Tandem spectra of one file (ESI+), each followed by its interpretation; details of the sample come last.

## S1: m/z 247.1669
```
107.0598 -- 9.7 "C6H7N2+"
124.0871 -- 100.0 "C6H10N3+"
125.0904 -- 7.2
135.9678 -- 6.9
148.0878 -- 19.8 "C8H10N3+ loss of C4H9N3"
165.1134 -- 10.5 "C8H13N4+ loss of C4H6N2"
```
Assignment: Best ion formula, uncertain: C12H19N6+. Estimated probability 0.74. RT = 11.8 min

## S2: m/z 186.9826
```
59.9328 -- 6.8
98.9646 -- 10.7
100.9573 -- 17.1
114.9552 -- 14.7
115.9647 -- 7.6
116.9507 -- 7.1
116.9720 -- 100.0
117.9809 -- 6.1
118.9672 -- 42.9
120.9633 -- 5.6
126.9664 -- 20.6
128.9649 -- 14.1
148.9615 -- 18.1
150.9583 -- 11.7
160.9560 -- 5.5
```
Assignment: Likely inorganic or metal-containing ion. Estimated probability 0.80. RT = 12.6 min

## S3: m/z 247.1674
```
107.0597 -- 13.2 "C6H7N2+"
124.0872 -- 100.0 "C6H10N3+"
125.0888 -- 11.4
148.0872 -- 39.4 "C8H10N3+ loss of C4H9N3"
165.1132 -- 8.4 "C8H13N4+ loss of C4H6N2"
```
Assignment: Best ion formula, uncertain: C12H19N6+. Estimated probability 0.74. RT = 12.8 min

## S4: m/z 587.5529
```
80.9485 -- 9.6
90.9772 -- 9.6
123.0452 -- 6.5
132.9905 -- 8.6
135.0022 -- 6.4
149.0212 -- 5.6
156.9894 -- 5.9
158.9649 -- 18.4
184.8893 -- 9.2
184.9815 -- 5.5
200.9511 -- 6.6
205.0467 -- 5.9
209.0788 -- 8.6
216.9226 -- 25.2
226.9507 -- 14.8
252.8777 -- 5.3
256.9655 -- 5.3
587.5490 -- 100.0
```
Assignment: Likely inorganic or metal-containing ion. Estimated probability 0.80. RT = 13.0 min

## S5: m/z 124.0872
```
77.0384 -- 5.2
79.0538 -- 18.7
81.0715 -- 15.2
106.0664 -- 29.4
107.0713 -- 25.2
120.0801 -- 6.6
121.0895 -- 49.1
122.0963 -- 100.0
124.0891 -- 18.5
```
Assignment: Best ion formula, uncertain: C6H10N3+. This scan alone may not settle the call. Some main peaks are unassigned, so the spectrum may be mixed. RT = 13.1 min

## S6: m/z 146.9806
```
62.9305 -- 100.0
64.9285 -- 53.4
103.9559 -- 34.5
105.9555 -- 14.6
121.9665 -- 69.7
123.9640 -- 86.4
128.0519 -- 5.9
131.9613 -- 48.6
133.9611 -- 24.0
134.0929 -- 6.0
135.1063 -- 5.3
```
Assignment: Likely inorganic or metal-containing ion. Estimated probability 0.80. RT = 13.1 min

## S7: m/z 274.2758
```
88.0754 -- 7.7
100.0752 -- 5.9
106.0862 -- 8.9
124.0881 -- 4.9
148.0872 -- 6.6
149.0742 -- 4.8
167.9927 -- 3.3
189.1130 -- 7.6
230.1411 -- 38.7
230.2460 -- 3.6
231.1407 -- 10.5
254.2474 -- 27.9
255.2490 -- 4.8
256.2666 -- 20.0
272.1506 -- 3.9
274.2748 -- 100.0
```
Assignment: The ion is C16H36NO2+. RT = 13.1 min

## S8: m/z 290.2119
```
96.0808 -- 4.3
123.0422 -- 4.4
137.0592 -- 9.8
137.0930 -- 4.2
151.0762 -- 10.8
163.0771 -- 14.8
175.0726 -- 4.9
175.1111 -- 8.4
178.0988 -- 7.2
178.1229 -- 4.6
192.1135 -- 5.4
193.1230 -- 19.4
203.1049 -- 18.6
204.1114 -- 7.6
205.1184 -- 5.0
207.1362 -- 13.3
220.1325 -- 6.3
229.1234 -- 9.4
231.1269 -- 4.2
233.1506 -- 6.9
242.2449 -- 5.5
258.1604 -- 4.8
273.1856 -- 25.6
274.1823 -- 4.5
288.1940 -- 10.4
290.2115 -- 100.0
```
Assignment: The ion is C18H28NO2+. This scan alone may not settle the call. RT = 13.1 min

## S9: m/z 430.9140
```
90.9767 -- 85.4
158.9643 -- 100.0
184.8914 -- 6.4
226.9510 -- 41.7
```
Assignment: Probably not a sample metabolite as such: salt cluster ion, C6H6O12Na7+. Estimated probability 0.84. RT = 13.2 min

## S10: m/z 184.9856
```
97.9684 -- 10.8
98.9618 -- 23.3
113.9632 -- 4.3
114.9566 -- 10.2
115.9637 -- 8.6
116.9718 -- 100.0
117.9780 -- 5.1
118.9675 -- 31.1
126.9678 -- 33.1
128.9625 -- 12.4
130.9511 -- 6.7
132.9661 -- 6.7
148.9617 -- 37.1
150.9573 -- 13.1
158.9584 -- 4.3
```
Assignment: Likely inorganic or metal-containing ion. Estimated probability 0.80. RT = 13.2 min

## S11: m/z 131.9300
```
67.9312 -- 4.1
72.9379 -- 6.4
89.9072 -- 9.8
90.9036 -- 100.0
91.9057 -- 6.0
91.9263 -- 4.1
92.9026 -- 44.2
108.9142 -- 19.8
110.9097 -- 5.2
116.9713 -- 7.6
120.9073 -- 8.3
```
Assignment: Likely inorganic or metal-containing ion. Estimated probability 0.80. RT = 13.2 min

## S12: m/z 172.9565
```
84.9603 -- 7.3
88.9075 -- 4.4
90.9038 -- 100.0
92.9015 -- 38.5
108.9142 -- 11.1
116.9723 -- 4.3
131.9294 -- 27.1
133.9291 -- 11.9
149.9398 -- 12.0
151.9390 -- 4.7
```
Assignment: Likely inorganic or metal-containing ion. Estimated probability 0.80. RT = 13.2 min

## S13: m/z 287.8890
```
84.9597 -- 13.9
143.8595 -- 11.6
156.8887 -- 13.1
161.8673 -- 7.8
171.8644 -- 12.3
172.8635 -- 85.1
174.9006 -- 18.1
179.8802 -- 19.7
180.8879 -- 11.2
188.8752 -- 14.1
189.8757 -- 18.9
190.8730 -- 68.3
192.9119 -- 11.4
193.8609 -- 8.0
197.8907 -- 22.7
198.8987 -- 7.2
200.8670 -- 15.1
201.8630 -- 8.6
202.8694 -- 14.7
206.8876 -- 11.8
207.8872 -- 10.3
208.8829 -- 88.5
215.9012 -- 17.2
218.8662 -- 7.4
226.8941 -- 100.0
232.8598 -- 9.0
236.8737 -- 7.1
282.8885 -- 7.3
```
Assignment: Likely inorganic or metal-containing ion. Estimated probability 0.80. RT = 13.3 min

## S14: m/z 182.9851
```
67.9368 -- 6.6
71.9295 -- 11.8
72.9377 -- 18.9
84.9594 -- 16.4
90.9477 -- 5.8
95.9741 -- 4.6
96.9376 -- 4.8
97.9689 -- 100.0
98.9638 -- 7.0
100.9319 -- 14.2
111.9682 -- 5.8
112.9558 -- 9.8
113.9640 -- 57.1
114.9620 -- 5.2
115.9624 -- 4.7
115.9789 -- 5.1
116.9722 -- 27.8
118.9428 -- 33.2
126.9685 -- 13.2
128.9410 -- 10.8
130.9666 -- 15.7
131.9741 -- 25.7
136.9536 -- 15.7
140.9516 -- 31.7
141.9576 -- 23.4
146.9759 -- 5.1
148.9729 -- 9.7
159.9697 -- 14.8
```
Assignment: Likely inorganic or metal-containing ion. Estimated probability 0.80. RT = 13.3 min

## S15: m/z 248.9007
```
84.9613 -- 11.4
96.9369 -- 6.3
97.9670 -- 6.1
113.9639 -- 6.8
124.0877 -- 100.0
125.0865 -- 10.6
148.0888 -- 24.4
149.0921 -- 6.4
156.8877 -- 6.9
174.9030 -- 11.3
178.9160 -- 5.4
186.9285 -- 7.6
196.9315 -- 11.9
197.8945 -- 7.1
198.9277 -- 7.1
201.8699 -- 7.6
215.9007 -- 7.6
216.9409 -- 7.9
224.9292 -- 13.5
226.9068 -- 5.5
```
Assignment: Likely inorganic or metal-containing ion. This scan alone may not settle the call. Estimated probability 0.77. RT = 13.4 min

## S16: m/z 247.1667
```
72.9364 -- 4.6
83.0609 -- 8.8 "C4H7N2+"
84.9584 -- 6.6
107.0596 -- 12.1 "C6H7N2+"
124.0871 -- 100.0 "C6H10N3+"
125.0933 -- 12.3
128.8746 -- 6.7
135.9713 -- 8.4
148.0876 -- 27.2 "C8H10N3+ loss of C4H9N3"
149.9417 -- 5.9
165.1135 -- 5.2 "C8H13N4+ loss of C4H6N2"
174.8998 -- 4.8
188.9556 -- 5.1
208.8824 -- 9.9
```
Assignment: Best ion formula, uncertain: C12H19N6+. Estimated probability 0.74. RT = 13.4 min

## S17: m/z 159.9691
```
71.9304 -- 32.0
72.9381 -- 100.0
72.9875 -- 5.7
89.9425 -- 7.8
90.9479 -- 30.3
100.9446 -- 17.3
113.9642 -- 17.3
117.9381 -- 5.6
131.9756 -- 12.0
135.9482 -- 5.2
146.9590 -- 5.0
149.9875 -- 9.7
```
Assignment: Likely inorganic or metal-containing ion. Estimated probability 0.80. RT = 13.4 min

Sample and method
Mass spectrometer: maXis
This injection: run type: blank
Study: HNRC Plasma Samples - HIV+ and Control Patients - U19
Keywords: U19, HIV, Depression, Human, Plasma, HNRC
